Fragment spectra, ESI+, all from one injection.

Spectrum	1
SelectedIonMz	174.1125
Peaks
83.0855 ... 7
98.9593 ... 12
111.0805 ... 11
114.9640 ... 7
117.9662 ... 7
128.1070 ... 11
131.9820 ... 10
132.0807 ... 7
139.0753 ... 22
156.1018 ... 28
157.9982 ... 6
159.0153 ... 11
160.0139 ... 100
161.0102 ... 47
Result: Tentative composition C8H16NO3+. May be an in-source fragment. Some main peaks are unassigned, so the spectrum may be mixed.

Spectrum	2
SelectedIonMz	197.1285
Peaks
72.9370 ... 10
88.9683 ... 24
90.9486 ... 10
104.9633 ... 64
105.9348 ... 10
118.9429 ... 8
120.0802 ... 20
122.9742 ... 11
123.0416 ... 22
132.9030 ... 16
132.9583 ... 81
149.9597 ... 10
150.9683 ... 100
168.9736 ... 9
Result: Tentative composition C10H17N2O2+. This spectrum alone may not be enough to confirm it. Some main peaks are unassigned, so the spectrum may be mixed.

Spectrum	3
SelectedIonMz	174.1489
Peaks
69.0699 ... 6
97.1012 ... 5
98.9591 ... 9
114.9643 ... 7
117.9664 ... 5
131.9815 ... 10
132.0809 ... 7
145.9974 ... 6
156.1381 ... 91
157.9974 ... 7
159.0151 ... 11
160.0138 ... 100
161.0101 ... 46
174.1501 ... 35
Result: Likely formula C9H19NO2 ([M+H]+, ion C9H20NO2+).

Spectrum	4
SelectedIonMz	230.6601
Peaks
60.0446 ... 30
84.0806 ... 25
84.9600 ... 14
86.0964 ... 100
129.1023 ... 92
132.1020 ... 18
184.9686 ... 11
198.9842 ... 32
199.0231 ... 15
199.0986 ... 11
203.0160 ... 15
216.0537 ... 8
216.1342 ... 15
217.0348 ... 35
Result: No confident match or formula.

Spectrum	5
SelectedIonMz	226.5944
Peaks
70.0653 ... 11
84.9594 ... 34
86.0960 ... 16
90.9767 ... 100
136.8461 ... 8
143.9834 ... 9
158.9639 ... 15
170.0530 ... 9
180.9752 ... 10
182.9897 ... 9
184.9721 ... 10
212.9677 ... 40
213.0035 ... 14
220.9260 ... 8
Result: Likely inorganic or metal-containing ion.

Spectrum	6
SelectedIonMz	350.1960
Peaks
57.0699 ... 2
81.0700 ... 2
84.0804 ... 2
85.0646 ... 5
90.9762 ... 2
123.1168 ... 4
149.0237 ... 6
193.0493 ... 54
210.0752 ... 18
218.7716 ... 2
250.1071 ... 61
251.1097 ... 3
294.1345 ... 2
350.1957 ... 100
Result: Likely formula C19H27NO5 ([M+H]+, ion C19H28NO5+).
Peak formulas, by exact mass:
350.1957: C19H28NO5+ precursor
250.1071: C13H16NO4+
210.0752: C10H12NO4+
193.0493: C10H9O4+
149.0237: C8H5O3+
123.1168: C9H15+
85.0646: C5H9O+

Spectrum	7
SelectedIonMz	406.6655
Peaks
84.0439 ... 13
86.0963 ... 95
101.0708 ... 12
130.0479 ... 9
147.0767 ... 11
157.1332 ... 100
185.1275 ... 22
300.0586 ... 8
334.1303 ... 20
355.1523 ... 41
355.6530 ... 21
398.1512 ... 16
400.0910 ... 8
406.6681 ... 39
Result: Fragments with one fitting formula: 157.1332 C8H17N2O+, 147.0767 C5H11N2O3+, 101.0708 C4H9N2O+, 86.0963 C5H12N+, 84.0439 C4H6NO+. Possible markers: 86.0963 (leucine or isoleucine immonium).

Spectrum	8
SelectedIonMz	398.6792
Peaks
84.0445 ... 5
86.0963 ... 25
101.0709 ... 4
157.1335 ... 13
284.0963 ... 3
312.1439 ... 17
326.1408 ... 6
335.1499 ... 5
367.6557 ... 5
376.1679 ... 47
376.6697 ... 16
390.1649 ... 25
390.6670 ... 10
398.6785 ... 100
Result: Fragments with one fitting formula: 157.1335 C8H17N2O+, 101.0709 C4H9N2O+, 86.0963 C5H12N+, 84.0445 C4H6NO+. Possible markers: 86.0963 (leucine or isoleucine immonium).
